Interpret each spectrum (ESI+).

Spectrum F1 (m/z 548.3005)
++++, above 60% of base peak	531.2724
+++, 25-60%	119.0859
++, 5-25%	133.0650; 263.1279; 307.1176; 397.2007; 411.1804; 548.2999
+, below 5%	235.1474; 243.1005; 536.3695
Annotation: C33H42NO6+; most likely C33H38O6 as [M+NH4]+. No structure assigned. It comes off at 129 s.
Peaks: 119.0859: C9H11+; 133.0650: C9H9O+; 263.1279: C15H19O4+; 307.1176: C16H19O6+; 397.2007: C24H29O5+; 411.1804: C24H27O6+; 531.2724: C33H39O6+ (NH3 lost); 548.2999: C33H42NO6+ precursor

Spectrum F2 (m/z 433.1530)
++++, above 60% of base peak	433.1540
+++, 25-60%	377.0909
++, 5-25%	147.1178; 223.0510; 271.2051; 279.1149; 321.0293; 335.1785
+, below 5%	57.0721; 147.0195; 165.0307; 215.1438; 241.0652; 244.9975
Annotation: Precursor loses C4H8 to 377.0909, H3PO4 to 335.1785. Small ions: 147.1178 C11H15+. Candidate ion formulas, none certain: C24H27NaO4P+ (score 0.09, explains 90%). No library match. It comes off at 125 s.

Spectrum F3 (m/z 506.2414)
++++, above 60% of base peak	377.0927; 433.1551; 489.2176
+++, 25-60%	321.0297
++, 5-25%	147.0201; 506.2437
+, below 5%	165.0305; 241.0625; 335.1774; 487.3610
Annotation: C23H42NO7P2+; most likely C23H38O7P2 as [M+NH4]+. No structure assigned. It comes off at 126 s.
Possible structures for C23H38O7P2 [M+NH4]+ (probability): 18% CC(C)(C)c1cc(C(C)(C)C)c(OP2OCC3(CO2)COP(=O)(O)OC3)c(C(C)(C)C)c1 (in silico); 82% none of these
Peaks: 147.0201: C5H8O3P+; 321.0297: C11H15O7P2+; 377.0927: C15H23O7P2+; 433.1551: C19H31O7P2+ (C4H11N lost); 489.2176: C23H39O7P2+ (NH3 lost); 506.2437: C23H42NO7P2+ precursor

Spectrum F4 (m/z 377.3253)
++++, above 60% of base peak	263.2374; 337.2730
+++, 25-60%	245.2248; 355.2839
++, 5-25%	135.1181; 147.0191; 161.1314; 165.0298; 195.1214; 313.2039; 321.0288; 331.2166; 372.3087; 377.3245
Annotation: Tentative composition C21H45O5+. A better scan would help confirm this. It comes off at 131 s.

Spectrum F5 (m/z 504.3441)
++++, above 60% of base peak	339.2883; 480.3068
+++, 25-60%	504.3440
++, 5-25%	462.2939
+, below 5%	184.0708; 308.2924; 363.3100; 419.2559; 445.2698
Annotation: Ion formula C26H51NO6P+; adduct and structure open. Another ion of the same compound would help confirm this. It comes off at 109 s.

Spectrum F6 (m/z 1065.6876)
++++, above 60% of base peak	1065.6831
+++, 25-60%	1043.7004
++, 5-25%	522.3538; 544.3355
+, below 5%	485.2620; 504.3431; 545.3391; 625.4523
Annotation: Tentative composition C52H104N2NaO14P2+. Another ion of the same compound would help confirm this. It comes off at 110 s.

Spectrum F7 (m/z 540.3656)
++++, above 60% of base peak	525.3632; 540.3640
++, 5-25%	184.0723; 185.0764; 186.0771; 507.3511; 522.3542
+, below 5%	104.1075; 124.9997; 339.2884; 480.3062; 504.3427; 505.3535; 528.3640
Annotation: Ion formula C26H55NO8P+; adduct and structure open. It comes off at 109 s.

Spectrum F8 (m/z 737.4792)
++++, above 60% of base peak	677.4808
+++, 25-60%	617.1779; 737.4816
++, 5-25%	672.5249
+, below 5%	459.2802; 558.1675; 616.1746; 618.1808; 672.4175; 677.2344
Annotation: Tentative composition C36H74KO12+. Another ion of the same compound would help confirm this. It comes off at 135 s.

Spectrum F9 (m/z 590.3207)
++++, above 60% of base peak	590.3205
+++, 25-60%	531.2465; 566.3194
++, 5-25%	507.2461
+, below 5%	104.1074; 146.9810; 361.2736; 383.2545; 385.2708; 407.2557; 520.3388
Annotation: Tentative composition C30H50NNaO7P+. Class: Glycerophospholipids. It comes off at 69 s.
Peaks: 104.1074: C5H14NO+; 146.9810: C2H5NaO4P+; 507.2461: C25H41NaO7P+ (C5H9N lost); 531.2465: C27H41NaO7P+ (C3H9N lost); 590.3205: C30H50NNaO7P+ precursor

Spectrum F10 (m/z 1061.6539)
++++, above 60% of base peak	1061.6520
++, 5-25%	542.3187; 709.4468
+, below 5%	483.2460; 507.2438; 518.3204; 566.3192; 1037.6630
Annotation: Ion formula C52H100N2NaO14P2+; adduct and structure open. Another ion of the same compound would help confirm this. It comes off at 87 s.

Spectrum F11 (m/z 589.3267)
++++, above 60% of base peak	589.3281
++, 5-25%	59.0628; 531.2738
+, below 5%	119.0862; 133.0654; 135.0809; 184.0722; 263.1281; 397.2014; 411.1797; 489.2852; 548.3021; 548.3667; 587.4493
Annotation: Tentative composition C35H45N2O6+. Another ion of the same compound would help confirm this. It comes off at 130 s.
Peaks: 119.0862: C9H11+; 133.0654: C9H9O+; 135.0809: C9H11O+; 263.1281: C15H19O4+; 397.2014: C24H29O5+; 411.1797: C24H27O6+; 531.2738: C33H39O6+ (C2H6N2 lost); 548.3021: C33H42NO6+ (C2H3N lost); 589.3281: C35H45N2O6+ precursor

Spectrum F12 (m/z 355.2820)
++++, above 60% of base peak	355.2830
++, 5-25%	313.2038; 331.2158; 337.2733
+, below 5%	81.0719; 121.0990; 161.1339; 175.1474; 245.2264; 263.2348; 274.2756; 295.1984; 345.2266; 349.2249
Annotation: Tentative composition C21H39O4+. This spectrum alone may not be enough to confirm it. It comes off at 133 s.

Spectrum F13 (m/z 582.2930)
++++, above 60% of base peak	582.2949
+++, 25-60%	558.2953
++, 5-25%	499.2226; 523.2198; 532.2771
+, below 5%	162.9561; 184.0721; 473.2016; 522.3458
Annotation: Precursor loses C3H9N to 523.2198. Candidate ion formulas, none certain: C24H51NNaO9P2+ (score 0.12, explains 82%). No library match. It comes off at 71 s.

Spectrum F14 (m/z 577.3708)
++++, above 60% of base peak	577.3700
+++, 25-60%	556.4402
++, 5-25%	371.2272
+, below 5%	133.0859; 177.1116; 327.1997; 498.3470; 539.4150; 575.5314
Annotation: Tentative composition C28H58KO9+. Another ion of the same compound would help confirm this. It comes off at 97 s.

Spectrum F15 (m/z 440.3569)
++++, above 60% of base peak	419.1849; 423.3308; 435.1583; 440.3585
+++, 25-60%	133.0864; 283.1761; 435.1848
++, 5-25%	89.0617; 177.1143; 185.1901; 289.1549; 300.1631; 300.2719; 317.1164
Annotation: Tentative composition C22H50NO7+. A better scan would help confirm this. It comes off at 70 s.

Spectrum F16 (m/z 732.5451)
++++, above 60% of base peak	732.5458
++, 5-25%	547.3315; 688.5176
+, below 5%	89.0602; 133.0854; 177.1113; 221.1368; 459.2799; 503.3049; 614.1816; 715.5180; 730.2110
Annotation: C36H78NO13+; most likely C36H74O13 as [M+NH4]+. No structure assigned. Class: Organooxygen compounds. A better scan would help confirm this. It comes off at 89 s.
Possible structures for C36H74O13 [M+NH4]+ (probability): 28% CCCCCCCCCCCCOCCOCCOCCOCCOCCOCCOCCOCCOCCOCCOCCOCCO; 3% CCCCCCCCCCC(C)OCCOCCOCCOCCOCCOCCOCCOCCOCCOCCOCCOCCO (in silico); 69% none of these
Peaks: 133.0854: C6H13O3+; 177.1113: C8H17O4+; 503.3049: C22H47O12+; 547.3315: C24H51O13+; 715.5180: C36H75O13+ (NH3 lost); 732.5458: C36H78NO13+ precursor

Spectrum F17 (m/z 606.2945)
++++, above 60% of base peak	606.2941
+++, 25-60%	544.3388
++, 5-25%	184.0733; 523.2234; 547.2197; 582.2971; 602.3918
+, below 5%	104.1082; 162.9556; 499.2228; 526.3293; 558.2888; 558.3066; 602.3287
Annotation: Ion formula C30H50KNO7P+; adduct and structure open. Another ion of the same compound would help confirm this. It comes off at 72 s.

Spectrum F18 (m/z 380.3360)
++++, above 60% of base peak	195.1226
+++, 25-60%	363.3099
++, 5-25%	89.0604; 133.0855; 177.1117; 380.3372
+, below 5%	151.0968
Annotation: [M+NH4]+ of C20H42O5; probably 3,6,9,12-Tetraoxatetracosan-1-ol, CCCCCCCCCCCCOCCOCCOCCOCCO or a near isomer. Class: Organooxygen compounds. It comes off at 108 s.
Possible structures for C20H42O5 [M+NH4]+ (probability): 79% 3,6,9,12-Tetraoxatetracosan-1-ol, CCCCCCCCCCCCOCCOCCOCCOCCO; 4% 2-[2-[2-[2-(3-methylundecoxy)ethoxy]ethoxy]ethoxy]ethanol, CCCCCCCCC(C)CCOCCOCCOCCOCCO; 17% none of these
Peaks: 195.1226: C8H19O5+; 363.3099: C20H43O5+ (NH3 lost); 380.3372: C20H46NO5+ precursor

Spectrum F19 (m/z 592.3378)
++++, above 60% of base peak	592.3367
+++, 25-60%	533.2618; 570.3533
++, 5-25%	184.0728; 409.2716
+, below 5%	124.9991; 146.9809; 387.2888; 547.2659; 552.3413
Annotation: Tentative composition C30H52NNaO7P+. Class: Glycerophospholipids. It comes off at 89 s.
Peaks: 146.9809: C2H5NaO4P+; 533.2618: C27H43NaO7P+ (C3H9N lost); 592.3367: C30H52NNaO7P+ precursor

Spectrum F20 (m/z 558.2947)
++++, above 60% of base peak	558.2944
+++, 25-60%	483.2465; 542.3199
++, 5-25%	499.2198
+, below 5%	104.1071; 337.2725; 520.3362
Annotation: Ion formula C26H50KNO7P+; adduct and structure open. Another ion of the same compound would help confirm this. It comes off at 88 s.

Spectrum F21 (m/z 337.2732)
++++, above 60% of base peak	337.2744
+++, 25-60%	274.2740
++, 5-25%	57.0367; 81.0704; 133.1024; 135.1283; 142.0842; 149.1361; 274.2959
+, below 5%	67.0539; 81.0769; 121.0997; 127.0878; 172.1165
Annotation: Tentative composition C21H37O3+. A better scan would help confirm this. It comes off at 133 s.

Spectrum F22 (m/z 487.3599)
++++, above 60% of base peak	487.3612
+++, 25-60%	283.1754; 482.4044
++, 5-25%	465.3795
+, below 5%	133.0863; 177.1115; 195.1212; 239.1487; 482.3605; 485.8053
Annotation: Tentative composition C25H52NaO7+. It comes off at 126 s.

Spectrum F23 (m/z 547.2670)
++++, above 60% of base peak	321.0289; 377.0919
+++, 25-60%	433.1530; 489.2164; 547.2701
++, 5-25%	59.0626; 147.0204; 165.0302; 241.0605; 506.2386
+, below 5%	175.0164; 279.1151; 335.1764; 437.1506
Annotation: Tentative composition C25H45N2O7P2+. Another ion of the same compound would help confirm this. It comes off at 126 s.
Peaks: 147.0204: C5H8O3P+; 175.0164: C6H8O4P+; 241.0605: C13H9N2O3+; 321.0289: C11H15O7P2+; 377.0919: C15H23O7P2+; 433.1530: C19H31O7P2+; 489.2164: C23H39O7P2+ (C2H6N2 lost); 547.2701: C25H45N2O7P2+ precursor

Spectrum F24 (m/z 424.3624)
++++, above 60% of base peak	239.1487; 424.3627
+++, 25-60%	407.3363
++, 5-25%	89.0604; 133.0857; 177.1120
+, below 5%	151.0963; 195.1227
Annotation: [M+NH4]+ of C22H46O6; probably Laureth-5, CCCCCCCCCCCCOCCOCCOCCOCCOCCO or a near isomer. Class: Organooxygen compounds. It comes off at 105 s.
Possible structures for C22H46O6 [M+NH4]+ (probability): 78% Laureth-5, CCCCCCCCCCCCOCCOCCOCCOCCOCCO; 4% CCCCCCCCCCC(C)OCCOCCOCCOCCOCCO; 18% none of these
Peaks: 239.1487: C10H23O6+; 407.3363: C22H47O6+ (NH3 lost); 424.3627: C22H50NO6+ precursor

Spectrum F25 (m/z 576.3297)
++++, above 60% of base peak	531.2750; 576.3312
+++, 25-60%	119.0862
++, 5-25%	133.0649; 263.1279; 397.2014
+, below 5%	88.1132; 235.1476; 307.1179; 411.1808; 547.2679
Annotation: Precursor loses C2H7N to 531.2750. Small ions: 119.0862 C9H11+, 88.1132 C5H14N+. Candidate ion formulas, none certain: C28H51NO9P+ (score 0.32, explains 89%). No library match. It comes off at 127 s.

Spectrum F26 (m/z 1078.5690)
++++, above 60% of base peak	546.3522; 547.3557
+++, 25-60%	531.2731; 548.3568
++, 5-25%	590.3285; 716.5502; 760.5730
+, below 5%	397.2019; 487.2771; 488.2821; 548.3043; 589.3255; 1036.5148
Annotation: Tentative composition C66H80NO12+. Another ion of the same compound would help confirm this. Much of the strong signal is not assigned to this ion. It comes off at 133 s.

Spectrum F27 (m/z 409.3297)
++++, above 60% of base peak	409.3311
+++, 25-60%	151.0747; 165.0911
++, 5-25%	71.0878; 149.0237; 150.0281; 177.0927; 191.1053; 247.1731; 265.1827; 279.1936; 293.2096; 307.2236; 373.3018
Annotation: No confident formula. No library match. It comes off at 118 s.

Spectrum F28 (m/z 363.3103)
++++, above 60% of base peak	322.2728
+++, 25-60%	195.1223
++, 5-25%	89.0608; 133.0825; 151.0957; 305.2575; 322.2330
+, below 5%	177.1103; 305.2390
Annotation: Tentative composition C20H43O5+. It comes off at 108 s.

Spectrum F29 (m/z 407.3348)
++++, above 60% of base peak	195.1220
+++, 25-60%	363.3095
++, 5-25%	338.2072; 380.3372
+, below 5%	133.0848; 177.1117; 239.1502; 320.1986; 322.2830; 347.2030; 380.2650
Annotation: Tentatively Laureth-5, CCCCCCCCCCCCOCCOCCOCCOCCOCCO or a related isomer (C22H46O6, [M+H]+). Class: Organooxygen compounds. It comes off at 108 s.
Possible structures for C22H46O6 [M+H]+ (probability): 51% Laureth-5, CCCCCCCCCCCCOCCOCCOCCOCCOCCO; 49% none of these
Peaks: 195.1220: C8H19O5+; 363.3095: C20H43O5+ (C2H4O lost)

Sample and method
Species: Mus musculus
Study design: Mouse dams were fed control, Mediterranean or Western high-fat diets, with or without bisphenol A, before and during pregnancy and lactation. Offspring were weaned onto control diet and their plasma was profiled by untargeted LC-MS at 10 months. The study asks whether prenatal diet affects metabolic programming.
Material: plasma
Time: 10 months
Treatment: maternal Mediterranean diet plus BPA
Project: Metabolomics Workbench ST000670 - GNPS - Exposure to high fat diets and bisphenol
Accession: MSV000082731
